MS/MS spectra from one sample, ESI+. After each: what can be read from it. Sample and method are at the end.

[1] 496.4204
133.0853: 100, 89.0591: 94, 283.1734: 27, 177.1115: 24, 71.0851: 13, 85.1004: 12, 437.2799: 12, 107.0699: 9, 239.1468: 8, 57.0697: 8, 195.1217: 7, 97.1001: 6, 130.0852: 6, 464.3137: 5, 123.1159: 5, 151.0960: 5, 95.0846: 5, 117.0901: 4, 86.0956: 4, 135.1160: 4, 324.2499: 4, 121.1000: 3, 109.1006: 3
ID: Likely formula C26H54O7 ([M+NH4]+, ion C26H58NO7+). RT = 643 s.
Assigned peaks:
  m/z 57.0697 C4H9+
  m/z 71.0851 C5H11+
  m/z 85.1004 C6H13+
  m/z 95.0846 C7H11+
  m/z 97.1001 C7H13+
  m/z 107.0699 C4H11O3+
  m/z 117.0901 C6H13O2+
  m/z 123.1159 C9H15+
  m/z 151.0960 C6H15O4+
  m/z 195.1217 C8H19O5+
  m/z 283.1734 C12H27O7+
Structure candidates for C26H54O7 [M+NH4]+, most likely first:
  0.30 3,6,9,12,15,18-Hexaoxadotriacontan-1-ol, CCCCCCCCCCCCCCOCCOCCOCCOCCOCCOCCO
  0.07 CCCCCCCCCCCCC(C)OCCOCCOCCOCCOCCOCCO (in silico)
  0.63 other

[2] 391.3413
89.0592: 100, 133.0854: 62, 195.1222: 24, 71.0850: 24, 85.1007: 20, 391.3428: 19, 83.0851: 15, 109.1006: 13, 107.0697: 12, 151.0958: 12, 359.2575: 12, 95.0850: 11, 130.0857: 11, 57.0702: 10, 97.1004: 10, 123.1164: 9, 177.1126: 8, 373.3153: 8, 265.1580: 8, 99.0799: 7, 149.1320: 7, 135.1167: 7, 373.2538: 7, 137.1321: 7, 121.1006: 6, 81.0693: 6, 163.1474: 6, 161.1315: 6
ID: [M+H]+ of C22H46O5; a weak lead is 2-[2-[2-(2-tetradecoxyethoxy)ethoxy]ethoxy]ethanol, CCCCCCCCCCCCCCOCCOCCOCCOCCO or something close to it. RT = 644 s.
Assigned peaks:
  m/z 57.0702 C4H9+
  m/z 71.0850 C5H11+
  m/z 81.0693 C6H9+
  m/z 83.0851 C6H11+
  m/z 85.1007 C6H13+
  m/z 95.0850 C7H11+
  m/z 97.1004 C7H13+
  m/z 99.0799 C6H11O+
  m/z 107.0697 C4H11O3+
  m/z 109.1006 C8H13+
  m/z 121.1006 C9H13+
  m/z 123.1164 C9H15+
  m/z 135.1167 C10H15+
  m/z 137.1321 C10H17+
  m/z 149.1320 C11H17+
  m/z 151.0958 C6H15O4+
  m/z 161.1315 C12H17+
  m/z 163.1474 C12H19+
  m/z 195.1222 C8H19O5+
  m/z 391.3428 precursor
Structure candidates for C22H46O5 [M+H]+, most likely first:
  0.59 2-[2-[2-(2-tetradecoxyethoxy)ethoxy]ethoxy]ethanol, CCCCCCCCCCCCCCOCCOCCOCCOCCO
  0.41 other

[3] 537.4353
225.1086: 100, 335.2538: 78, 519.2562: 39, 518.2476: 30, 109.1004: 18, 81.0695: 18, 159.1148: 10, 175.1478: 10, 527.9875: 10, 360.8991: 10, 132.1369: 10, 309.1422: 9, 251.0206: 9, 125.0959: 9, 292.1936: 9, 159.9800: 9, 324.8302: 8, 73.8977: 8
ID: Tentative composition C29H61O8+. This scan alone may not settle the call. RT = 647 s

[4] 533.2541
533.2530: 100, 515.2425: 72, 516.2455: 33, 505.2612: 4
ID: Tentative composition C33H33N4O3+. RT = 649 s.
Assigned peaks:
  m/z 515.2425 C33H31N4O2+ (loss of H2O)
  m/z 533.2530 precursor

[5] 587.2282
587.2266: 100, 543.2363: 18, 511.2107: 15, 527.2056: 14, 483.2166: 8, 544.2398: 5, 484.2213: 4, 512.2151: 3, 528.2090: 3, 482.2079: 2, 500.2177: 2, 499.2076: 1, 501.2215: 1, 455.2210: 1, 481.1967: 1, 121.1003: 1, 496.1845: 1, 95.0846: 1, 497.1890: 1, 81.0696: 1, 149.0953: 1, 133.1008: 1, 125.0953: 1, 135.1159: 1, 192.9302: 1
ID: Mass differences fit CO2 to 543.2363, C2H4O2 to 527.2056. No formula scored well. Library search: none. RT = 650 s

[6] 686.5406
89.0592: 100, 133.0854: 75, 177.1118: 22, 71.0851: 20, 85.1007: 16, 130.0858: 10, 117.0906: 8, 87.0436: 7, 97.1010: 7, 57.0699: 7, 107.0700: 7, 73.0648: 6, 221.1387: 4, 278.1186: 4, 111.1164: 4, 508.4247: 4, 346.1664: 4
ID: [M+NH4]+ of C35H72O11; a weak lead is CCCCCCCCCCCCCCCOCCOCCOCCOCCOCCOCCOCCOCCOCCOCCO or something close to it. Class: Organooxygen compounds. RT = 652 s.
Assigned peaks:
  m/z 57.0699 C4H9+
  m/z 71.0851 C5H11+
  m/z 73.0648 C4H9O+
  m/z 85.1007 C6H13+
  m/z 87.0436 C4H7O2+
  m/z 89.0592 C4H9O2+
  m/z 97.1010 C7H13+
  m/z 107.0700 C4H11O3+
  m/z 117.0906 C6H13O2+
  m/z 133.0854 C6H13O3+
  m/z 177.1118 C8H17O4+
Structure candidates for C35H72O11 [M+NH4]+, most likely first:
  0.40 CCCCCCCCCCCCCCCOCCOCCOCCOCCOCCOCCOCCOCCOCCOCCO
  0.60 other

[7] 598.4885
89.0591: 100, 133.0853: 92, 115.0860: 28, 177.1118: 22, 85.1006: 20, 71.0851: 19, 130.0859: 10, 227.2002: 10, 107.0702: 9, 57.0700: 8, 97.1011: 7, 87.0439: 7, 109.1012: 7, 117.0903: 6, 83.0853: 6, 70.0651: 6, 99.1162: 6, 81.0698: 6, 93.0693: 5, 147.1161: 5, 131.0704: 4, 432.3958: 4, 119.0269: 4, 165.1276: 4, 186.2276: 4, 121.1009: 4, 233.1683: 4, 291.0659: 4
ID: [M+NH4]+ of C31H64O9; a weak lead is CCCCCCCCCCCCCCCOCCOCCOCCOCCOCCOCCOCCOCCO or something close to it. Class: Organooxygen compounds. RT = 655 s.
Assigned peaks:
  m/z 57.0700 C4H9+
  m/z 71.0851 C5H11+
  m/z 81.0698 C6H9+
  m/z 83.0853 C6H11+
  m/z 85.1006 C6H13+
  m/z 87.0439 C4H7O2+
  m/z 93.0693 C7H9+
  m/z 97.1011 C7H13+
  m/z 99.1162 C7H15+
  m/z 107.0702 C4H11O3+
  m/z 109.1012 C8H13+
  m/z 131.0704 C6H11O3+
  m/z 147.1161 C11H15+
  m/z 227.2002 C14H27O2+
Structure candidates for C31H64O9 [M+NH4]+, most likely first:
  0.59 CCCCCCCCCCCCCCCOCCOCCOCCOCCOCCOCCOCCOCCO
  0.41 other

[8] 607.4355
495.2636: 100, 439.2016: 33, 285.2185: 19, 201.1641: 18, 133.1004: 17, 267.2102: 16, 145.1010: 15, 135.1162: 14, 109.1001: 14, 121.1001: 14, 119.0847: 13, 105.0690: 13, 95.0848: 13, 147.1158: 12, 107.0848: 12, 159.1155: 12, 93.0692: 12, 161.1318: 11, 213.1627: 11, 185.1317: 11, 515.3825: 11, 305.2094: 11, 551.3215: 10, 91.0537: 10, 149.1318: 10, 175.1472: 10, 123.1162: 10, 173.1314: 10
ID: Tentative composition C39H59O5+. This scan alone may not settle the call. RT = 659 s.
Assigned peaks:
  m/z 91.0537 C7H7+
  m/z 93.0692 C7H9+
  m/z 95.0848 C7H11+
  m/z 105.0690 C8H9+
  m/z 107.0848 C8H11+
  m/z 109.1001 C8H13+
  m/z 119.0847 C9H11+
  m/z 121.1001 C9H13+
  m/z 123.1162 C9H15+
  m/z 133.1004 C10H13+
  m/z 135.1162 C10H15+
  m/z 145.1010 C11H13+
  m/z 147.1158 C11H15+
  m/z 149.1318 C11H17+
  m/z 159.1155 C12H15+
  m/z 161.1318 C12H17+
  m/z 173.1314 C13H17+
  m/z 175.1472 C13H19+
  m/z 185.1317 C14H17+
  m/z 213.1627 C16H21+
  m/z 267.2102 C20H27+
  m/z 305.2094 C19H29O3+

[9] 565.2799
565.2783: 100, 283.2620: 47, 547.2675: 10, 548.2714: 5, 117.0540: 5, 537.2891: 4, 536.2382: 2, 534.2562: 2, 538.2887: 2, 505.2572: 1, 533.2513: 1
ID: Likely formula C34H36N4O4 ([M+H]+, ion C34H37N4O4+). RT = 659 s

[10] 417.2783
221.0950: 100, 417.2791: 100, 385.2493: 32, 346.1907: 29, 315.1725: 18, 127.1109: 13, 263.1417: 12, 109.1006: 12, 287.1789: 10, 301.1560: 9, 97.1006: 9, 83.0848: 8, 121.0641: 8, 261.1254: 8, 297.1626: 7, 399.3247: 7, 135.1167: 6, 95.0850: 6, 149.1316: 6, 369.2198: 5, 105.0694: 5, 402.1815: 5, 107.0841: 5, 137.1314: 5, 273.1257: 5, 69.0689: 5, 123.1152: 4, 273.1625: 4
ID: By mass alone: 149.1316 C11H17+, 135.1167 C10H15+, 127.1109 C8H15O+, 121.0641 C8H9O+, 109.1006 C8H13+, 105.0694 C8H9+, 97.1006 C7H13+, 95.0850 C7H11+, 83.0848 C6H11+. Formula candidates: C21H41N2O4S+ 0.16. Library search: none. RT = 663 s

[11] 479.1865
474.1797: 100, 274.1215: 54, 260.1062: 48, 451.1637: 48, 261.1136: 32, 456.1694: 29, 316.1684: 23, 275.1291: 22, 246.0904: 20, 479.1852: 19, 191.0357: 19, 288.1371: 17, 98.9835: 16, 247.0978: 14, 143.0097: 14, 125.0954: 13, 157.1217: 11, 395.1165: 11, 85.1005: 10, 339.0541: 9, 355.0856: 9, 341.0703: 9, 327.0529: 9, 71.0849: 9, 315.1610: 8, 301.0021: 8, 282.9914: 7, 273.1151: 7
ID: By mass alone: 157.1217 C9H17O2+, 125.0954 C8H13O+, 85.1005 C6H13+, 71.0849 C5H11+. No formula scored well. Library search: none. RT = 664 s

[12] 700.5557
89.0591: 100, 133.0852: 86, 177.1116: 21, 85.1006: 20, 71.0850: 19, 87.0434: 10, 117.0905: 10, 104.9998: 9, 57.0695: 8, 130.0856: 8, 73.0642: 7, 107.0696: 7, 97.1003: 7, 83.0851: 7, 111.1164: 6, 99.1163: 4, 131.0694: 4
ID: [M+NH4]+ of C36H74O11; a weak lead is CCCCCCCCCCCCCCCCOCCOCCOCCOCCOCCOCCOCCOCCOCCOCCO or something close to it. Class: Organooxygen compounds. RT = 665 s.
Assigned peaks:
  m/z 57.0695 C4H9+
  m/z 71.0850 C5H11+
  m/z 73.0642 C4H9O+
  m/z 83.0851 C6H11+
  m/z 85.1006 C6H13+
  m/z 87.0434 C4H7O2+
  m/z 89.0591 C4H9O2+
  m/z 97.1003 C7H13+
  m/z 99.1163 C7H15+
  m/z 107.0696 C4H11O3+
  m/z 111.1164 C8H15+
  m/z 117.0905 C6H13O2+
  m/z 133.0852 C6H13O3+
  m/z 177.1116 C8H17O4+
Structure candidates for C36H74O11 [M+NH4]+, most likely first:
  0.40 CCCCCCCCCCCCCCCCOCCOCCOCCOCCOCCOCCOCCOCCOCCOCCO
  0.60 other

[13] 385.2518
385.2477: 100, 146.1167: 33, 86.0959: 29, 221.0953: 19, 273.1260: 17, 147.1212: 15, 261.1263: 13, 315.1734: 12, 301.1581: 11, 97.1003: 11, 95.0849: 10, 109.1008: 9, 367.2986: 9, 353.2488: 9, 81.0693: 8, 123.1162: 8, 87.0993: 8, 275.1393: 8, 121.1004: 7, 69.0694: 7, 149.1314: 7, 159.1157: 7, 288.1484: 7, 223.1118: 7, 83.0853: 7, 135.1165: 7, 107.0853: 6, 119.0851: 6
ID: By mass alone: 159.1157 C12H15+, 149.1314 C11H17+, 146.1167 C7H16NO2+, 135.1165 C10H15+, 123.1162 C9H15+, 121.1004 C9H13+, 119.0851 C9H11+, 109.1008 C8H13+, 107.0853 C8H11+, 97.1003 C7H13+, 95.0849 C7H11+, 86.0959 C5H12N+, 83.0853 C6H11+, 81.0693 C6H9+, 69.0694 C5H9+. No formula scored well. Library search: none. RT = 666 s

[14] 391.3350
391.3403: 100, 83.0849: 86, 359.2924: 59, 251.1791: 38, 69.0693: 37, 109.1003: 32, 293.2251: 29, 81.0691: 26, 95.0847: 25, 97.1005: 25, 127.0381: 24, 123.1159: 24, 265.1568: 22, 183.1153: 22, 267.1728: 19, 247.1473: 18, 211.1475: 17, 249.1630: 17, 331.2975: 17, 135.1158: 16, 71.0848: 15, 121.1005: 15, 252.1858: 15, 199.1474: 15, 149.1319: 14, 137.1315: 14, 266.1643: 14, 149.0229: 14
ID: By mass alone: 149.1319 C11H17+, 137.1315 C10H17+, 135.1158 C10H15+, 127.0381 C6H7O3+, 123.1159 C9H15+, 121.1005 C9H13+, 109.1003 C8H13+, 97.1005 C7H13+, 95.0847 C7H11+, 83.0849 C6H11+, 81.0691 C6H9+, 71.0848 C5H11+, 69.0693 C5H9+. No formula scored well. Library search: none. RT = 667 s

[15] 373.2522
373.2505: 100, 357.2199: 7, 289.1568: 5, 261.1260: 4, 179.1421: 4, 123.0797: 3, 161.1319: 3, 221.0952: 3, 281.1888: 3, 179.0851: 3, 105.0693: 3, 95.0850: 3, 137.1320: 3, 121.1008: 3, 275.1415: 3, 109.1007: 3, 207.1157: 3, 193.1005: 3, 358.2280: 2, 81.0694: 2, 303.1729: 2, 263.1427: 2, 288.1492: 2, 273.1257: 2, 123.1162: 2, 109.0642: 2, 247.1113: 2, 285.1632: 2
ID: The ion is C27H33O+. This scan alone may not settle the call. RT = 668 s.
Assigned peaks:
  m/z 81.0694 C6H9+
  m/z 95.0850 C7H11+
  m/z 105.0693 C8H9+
  m/z 109.0642 C7H9O+
  m/z 109.1007 C8H13+
  m/z 121.1008 C9H13+
  m/z 123.0797 C8H11O+
  m/z 123.1162 C9H15+
  m/z 137.1320 C10H17+
  m/z 161.1319 C12H17+
  m/z 179.0851 C14H11+
  m/z 179.1421 C12H19O+
  m/z 193.1005 C15H13+
  m/z 207.1157 C16H15+
  m/z 221.0952 C16H13O+
  m/z 247.1113 C18H15O+
  m/z 261.1260 C19H17O+
  m/z 263.1427 C19H19O+
  m/z 273.1257 C20H17O+
  m/z 275.1415 C20H19O+ (loss of C7H14)
  m/z 281.1888 C20H25O+ (loss of C7H8)
  m/z 285.1632 C22H21+ (loss of C5H12O)
  m/z 288.1492 C21H20O+•
  m/z 289.1568 C21H21O+ (loss of C6H12)
  m/z 303.1729 C22H23O+ (loss of C5H10)
  m/z 357.2199 C26H29O+ (loss of CH4)
  m/z 358.2280 C26H30O+•
  m/z 373.2505 precursor

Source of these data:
Source given for the study: environmental samples
Instrument: LTQ Orbitrap Elite
Method: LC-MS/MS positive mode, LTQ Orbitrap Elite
Extract: PPL solid-phase extraction
Latitude and longitude as deposited: 32.63 N, 117.14 W
Setting: surf zone
Material: seawater or river water
Data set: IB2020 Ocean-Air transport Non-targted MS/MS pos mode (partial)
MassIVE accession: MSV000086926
